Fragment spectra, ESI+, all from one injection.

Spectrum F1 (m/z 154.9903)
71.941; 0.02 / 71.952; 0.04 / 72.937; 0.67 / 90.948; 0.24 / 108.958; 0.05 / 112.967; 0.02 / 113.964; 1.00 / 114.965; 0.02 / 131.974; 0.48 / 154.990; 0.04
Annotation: Reads as inorganic or metal-containing ion. Observed at 450 s.

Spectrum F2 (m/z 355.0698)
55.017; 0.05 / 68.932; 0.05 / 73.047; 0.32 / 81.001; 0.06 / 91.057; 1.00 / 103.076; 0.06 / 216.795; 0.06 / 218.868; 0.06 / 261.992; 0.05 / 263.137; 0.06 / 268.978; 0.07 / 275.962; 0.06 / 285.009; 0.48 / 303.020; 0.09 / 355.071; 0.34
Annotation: Reads as siloxane background ion. Observed at 454 s.

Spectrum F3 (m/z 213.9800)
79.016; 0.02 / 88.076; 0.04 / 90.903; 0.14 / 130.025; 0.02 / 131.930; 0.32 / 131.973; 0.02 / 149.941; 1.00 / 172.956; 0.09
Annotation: Reads as inorganic or metal-containing ion. Observed at 466 s.

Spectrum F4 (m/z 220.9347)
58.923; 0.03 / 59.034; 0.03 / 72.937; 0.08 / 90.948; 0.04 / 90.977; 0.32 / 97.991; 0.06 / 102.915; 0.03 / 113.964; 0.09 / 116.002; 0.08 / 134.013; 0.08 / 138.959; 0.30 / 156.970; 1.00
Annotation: Reads as inorganic or metal-containing ion. Observed at 439 s.

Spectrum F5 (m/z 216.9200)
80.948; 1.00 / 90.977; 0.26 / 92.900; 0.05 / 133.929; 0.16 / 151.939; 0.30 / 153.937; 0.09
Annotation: Reads as inorganic or metal-containing ion. Observed at 440 s.

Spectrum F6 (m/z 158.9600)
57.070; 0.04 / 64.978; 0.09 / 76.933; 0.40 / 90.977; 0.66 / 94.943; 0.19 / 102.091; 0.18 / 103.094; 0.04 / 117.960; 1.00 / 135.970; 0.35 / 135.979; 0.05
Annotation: Reads as inorganic or metal-containing ion. Observed at 445 s.

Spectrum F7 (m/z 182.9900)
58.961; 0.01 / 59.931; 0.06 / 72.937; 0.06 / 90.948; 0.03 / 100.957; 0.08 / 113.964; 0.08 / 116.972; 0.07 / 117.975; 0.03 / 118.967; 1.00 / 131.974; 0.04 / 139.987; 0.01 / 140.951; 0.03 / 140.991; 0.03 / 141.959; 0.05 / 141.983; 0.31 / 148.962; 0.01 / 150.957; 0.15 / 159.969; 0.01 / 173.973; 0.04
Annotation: Reads as inorganic or metal-containing ion. Observed at 456 s.

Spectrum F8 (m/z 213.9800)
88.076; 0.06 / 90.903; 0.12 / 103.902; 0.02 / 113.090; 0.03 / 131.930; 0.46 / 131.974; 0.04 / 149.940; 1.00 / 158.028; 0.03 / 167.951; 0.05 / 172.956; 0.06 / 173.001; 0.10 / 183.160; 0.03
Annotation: Reads as inorganic or metal-containing ion. Observed at 429 s.

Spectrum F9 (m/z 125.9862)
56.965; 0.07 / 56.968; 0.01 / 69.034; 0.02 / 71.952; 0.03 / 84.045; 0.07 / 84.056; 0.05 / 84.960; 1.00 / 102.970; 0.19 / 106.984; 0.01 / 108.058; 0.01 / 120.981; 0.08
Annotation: Reads as calcium adduct ion (CaC3H4NO2+). Observed at 443 s.

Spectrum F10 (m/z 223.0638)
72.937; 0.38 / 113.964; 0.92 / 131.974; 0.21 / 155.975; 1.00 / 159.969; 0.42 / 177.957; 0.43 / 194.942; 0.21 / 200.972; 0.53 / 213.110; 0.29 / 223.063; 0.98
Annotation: Reads as inorganic or metal-containing ion. This scan alone may not settle the call. Observed at 454 s.

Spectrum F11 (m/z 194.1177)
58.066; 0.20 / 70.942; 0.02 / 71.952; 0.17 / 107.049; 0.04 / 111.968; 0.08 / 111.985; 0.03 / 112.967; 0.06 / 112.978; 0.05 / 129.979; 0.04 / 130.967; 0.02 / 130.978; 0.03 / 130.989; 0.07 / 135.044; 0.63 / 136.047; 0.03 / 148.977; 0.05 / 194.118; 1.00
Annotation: C11H16NO2+; most likely C11H16NO2 as [M]+. No structure assigned. Observed at 456 s.
Structure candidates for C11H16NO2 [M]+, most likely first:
(4-carboxyphenyl)methyl-trimethylazanium, C[N+](C)(C)Cc1ccc(C(=O)O)cc1, p=0.48
(3-carboxyphenyl)methyl-trimethylazanium, C[N+](C)(C)Cc1cccc(C(=O)O)c1, p=0.03
something else, p=0.49
Fragment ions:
m/z 194.118 C11H16NO2+ precursor
m/z 135.044 C8H7O2+
m/z 107.049 C7H7O+
m/z 58.066 C3H8N+

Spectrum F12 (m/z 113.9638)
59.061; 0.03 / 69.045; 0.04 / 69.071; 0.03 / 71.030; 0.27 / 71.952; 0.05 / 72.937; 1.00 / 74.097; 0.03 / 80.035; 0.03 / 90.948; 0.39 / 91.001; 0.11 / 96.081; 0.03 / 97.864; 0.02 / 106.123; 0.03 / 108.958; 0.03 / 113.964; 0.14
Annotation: Reads as iron adduct ion (FeC2H4NO+). Observed at 471 s.

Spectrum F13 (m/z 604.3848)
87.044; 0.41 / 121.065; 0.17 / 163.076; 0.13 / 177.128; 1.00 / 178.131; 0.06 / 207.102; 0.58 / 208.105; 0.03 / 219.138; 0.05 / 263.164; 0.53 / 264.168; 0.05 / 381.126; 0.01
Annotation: [M+NH4]+ of C34H50O8, probably Cc1cc(CCC(=O)OCCOCCOCCOC(=O)CCc2cc(C)c(O)c(C(C)(C)C)c2)cc(C(C)(C)C)c1O. Likely class: Benzene and substituted derivatives. Observed at 434 s.
Structure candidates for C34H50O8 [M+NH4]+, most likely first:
Cc1cc(CCC(=O)OCCOCCOCCOC(=O)CCc2cc(C)c(O)c(C(C)(C)C)c2)cc(C(C)(C)C)c1O, p=0.85
something else, p=0.15
Fragment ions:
m/z 263.164 C16H23O3+ from *CCOC(=O)CCc1cc(C)c(O)c(C(C)(C)C)c1
m/z 219.138 C14H19O2+ from *C(=O)CCc1cc(C)c(O)c(C(C)(C)C)c1
m/z 207.102 C12H15O3+
m/z 177.128 C12H17O+ from *Cc1cc(C)c(O)c(C(C)(C)C)c1
m/z 163.076 C10H11O2+
m/z 121.065 C8H9O+
m/z 87.044 C4H7O2+

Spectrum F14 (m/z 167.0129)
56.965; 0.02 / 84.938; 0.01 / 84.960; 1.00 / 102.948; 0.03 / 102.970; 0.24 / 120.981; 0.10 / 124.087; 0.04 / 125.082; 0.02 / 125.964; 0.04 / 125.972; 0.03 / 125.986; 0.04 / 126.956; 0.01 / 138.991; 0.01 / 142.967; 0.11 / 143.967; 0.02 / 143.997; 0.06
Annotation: Reads as inorganic or metal-containing ion. Observed at 457 s.

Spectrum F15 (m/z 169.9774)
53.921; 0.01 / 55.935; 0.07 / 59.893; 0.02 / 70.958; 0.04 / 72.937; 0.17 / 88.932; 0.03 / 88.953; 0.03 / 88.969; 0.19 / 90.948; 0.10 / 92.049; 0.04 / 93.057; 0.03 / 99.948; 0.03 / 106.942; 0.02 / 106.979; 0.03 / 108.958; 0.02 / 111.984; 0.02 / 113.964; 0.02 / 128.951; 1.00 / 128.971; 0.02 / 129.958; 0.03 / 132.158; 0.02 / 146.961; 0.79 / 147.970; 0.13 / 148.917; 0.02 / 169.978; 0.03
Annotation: Reads as inorganic or metal-containing ion. Observed at 438 s.

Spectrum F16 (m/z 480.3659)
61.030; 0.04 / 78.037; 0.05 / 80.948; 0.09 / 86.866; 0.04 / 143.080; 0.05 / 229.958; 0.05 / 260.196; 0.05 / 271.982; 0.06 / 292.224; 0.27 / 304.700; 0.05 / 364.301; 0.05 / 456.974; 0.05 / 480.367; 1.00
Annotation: Tentative composition C26H51NNaO5+. This scan alone may not settle the call. Observed at 444 s.

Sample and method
Acquired on: Q Exactive
Preparation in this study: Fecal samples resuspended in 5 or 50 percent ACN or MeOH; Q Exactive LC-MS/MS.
Material: standard mix
Run type: standard
Dataset: Fecal characterization test dataset
Keywords: feces
